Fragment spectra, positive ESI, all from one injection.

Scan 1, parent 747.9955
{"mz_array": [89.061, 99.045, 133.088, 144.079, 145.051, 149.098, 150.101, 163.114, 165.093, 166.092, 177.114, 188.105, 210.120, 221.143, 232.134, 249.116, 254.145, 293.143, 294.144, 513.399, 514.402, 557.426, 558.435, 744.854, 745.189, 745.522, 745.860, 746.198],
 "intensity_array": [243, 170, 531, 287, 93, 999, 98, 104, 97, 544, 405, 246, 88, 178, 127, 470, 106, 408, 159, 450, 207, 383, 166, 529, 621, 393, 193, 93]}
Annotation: Low-mass fragments fit 89.061 C4H9O2+. Often a marker: 89.061 (polyethylene glycol unit); isomers are possible. No confident formula. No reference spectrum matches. It comes off at 598 s.

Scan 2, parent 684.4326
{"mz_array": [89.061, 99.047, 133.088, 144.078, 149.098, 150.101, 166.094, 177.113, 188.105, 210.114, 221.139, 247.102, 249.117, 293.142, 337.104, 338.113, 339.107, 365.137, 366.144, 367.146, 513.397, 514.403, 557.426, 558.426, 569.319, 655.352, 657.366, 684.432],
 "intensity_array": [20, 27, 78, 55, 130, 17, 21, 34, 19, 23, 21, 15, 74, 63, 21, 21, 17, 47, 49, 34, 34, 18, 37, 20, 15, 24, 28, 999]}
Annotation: Low-mass fragments fit 89.061 C4H9O2+. Often a marker: 89.061 (polyethylene glycol unit); isomers are possible. Ranked ion formulas (unconfirmed): C36H62NO11+ (84% of fragment height). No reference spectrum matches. It comes off at 602 s.

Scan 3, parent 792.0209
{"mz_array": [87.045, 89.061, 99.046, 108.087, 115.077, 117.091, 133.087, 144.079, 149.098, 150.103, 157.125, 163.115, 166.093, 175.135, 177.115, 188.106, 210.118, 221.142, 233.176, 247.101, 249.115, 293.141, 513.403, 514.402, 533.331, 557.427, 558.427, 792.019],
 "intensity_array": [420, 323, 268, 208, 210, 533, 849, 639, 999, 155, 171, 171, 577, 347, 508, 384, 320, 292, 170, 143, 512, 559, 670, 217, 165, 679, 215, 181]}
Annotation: Low-mass fragments fit 89.061 C4H9O2+, 87.045 C4H7O2+. Often a marker: 89.061 (polyethylene glycol unit); isomers are possible. No confident formula. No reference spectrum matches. It comes off at 596 s.

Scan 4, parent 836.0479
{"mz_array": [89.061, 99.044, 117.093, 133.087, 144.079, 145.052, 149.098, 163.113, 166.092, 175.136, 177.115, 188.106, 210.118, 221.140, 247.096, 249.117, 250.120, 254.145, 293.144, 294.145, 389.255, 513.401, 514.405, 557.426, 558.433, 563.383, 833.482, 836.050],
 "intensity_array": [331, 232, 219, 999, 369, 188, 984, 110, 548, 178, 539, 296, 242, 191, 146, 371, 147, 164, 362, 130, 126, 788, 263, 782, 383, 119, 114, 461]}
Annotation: Low-mass fragments fit 117.093 C6H13O2+, 89.061 C4H9O2+. Often a marker: 89.061 (polyethylene glycol unit); isomers are possible. No confident formula. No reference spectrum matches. It comes off at 594 s.

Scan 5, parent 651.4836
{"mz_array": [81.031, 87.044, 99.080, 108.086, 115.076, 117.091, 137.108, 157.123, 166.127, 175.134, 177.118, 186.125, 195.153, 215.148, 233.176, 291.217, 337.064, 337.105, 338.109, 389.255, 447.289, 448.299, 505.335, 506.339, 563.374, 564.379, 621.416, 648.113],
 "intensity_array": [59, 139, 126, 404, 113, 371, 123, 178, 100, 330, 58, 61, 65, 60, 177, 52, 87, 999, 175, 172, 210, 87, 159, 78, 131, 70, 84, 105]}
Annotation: Low-mass fragments fit 137.108 C8H13N2+, 87.044 C4H7O2+. No confident formula. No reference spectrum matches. It comes off at 676 s.

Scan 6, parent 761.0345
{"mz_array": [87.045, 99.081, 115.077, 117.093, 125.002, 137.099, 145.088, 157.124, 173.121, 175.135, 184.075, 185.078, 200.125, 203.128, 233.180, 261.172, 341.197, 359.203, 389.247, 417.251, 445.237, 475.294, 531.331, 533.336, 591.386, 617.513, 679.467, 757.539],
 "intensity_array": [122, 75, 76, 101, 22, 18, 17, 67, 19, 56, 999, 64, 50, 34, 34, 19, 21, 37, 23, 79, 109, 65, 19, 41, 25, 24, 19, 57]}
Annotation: Low-mass fragments fit 117.093 C6H13O2+, 87.045 C4H7O2+. No confident formula. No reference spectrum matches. It comes off at 585 s.

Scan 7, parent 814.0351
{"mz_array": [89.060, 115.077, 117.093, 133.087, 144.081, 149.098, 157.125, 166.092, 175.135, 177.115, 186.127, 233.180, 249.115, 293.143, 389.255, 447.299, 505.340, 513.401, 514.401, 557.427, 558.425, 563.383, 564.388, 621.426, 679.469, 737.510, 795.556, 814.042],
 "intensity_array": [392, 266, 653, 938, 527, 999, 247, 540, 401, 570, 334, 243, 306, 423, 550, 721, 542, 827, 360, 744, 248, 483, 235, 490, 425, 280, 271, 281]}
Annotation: Low-mass fragments fit 115.077 C6H11O2+, 89.060 C4H9O2+. Often a marker: 89.060 (polyethylene glycol unit); isomers are possible. No confident formula. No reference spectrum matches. It comes off at 596 s.

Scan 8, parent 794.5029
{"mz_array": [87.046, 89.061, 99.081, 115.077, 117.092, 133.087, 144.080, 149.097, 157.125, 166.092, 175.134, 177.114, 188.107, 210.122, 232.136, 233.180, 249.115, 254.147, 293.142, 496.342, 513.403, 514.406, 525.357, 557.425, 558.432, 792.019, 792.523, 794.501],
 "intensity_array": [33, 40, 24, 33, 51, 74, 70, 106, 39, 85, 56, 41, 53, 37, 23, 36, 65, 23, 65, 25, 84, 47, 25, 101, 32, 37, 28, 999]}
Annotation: Low-mass fragments fit 115.077 C6H11O2+, 89.061 C4H9O2+, 87.046 C4H7O2+. Often a marker: 89.061 (polyethylene glycol unit); isomers are possible. No confident formula. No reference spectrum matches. It comes off at 597 s.

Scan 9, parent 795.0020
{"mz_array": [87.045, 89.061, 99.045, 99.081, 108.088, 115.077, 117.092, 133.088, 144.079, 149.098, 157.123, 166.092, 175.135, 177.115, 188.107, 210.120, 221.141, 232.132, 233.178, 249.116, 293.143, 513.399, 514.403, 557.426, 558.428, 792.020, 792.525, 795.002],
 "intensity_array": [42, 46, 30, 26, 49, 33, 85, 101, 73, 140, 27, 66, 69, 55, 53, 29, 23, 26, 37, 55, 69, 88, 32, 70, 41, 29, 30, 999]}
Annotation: Low-mass fragments fit 89.061 C4H9O2+, 87.045 C4H7O2+. Often a marker: 89.061 (polyethylene glycol unit); isomers are possible. No confident formula. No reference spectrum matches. It comes off at 595 s.

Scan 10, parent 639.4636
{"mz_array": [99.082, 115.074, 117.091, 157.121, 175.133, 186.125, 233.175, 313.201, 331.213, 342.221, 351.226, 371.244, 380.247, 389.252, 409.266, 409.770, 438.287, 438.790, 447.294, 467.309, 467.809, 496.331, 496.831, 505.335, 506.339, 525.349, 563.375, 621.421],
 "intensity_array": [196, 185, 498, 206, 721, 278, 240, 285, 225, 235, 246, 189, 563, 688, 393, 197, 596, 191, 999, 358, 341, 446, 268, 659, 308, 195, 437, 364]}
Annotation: Low-mass fragments fit 99.082 C6H11O+. No confident formula. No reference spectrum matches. It comes off at 657 s.

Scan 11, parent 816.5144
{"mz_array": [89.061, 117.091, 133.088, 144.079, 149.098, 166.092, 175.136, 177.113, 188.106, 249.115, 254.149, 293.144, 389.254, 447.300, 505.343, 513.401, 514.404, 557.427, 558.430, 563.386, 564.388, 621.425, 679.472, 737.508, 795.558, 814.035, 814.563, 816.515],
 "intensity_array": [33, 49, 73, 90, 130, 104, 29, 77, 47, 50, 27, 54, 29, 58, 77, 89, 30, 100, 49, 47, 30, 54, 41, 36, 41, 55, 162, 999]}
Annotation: Low-mass fragments fit 89.061 C4H9O2+. Often a marker: 89.061 (polyethylene glycol unit); isomers are possible. No confident formula. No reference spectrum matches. It comes off at 595 s.

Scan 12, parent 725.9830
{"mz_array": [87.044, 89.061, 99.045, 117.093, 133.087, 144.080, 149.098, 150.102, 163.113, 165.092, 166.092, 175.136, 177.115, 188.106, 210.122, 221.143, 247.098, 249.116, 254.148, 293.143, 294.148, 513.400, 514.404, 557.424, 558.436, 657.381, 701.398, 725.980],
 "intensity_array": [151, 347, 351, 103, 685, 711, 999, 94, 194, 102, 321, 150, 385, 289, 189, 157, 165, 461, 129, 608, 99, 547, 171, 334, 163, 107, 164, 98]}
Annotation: Low-mass fragments fit 117.093 C6H13O2+, 89.061 C4H9O2+, 87.044 C4H7O2+. Often a marker: 89.061 (polyethylene glycol unit); isomers are possible. No confident formula. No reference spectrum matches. It comes off at 599 s.

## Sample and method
Organism: Homo sapiens
Acquired on: maXis
Study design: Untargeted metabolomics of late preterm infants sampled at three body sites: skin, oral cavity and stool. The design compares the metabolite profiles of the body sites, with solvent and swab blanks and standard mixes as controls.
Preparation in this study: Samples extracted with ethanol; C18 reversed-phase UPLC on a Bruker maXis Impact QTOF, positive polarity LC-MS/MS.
Material: feces
Clinical group: healthy late preterm infant
Method: C18 RP-UPLC maXis Impact positive mode
Tags: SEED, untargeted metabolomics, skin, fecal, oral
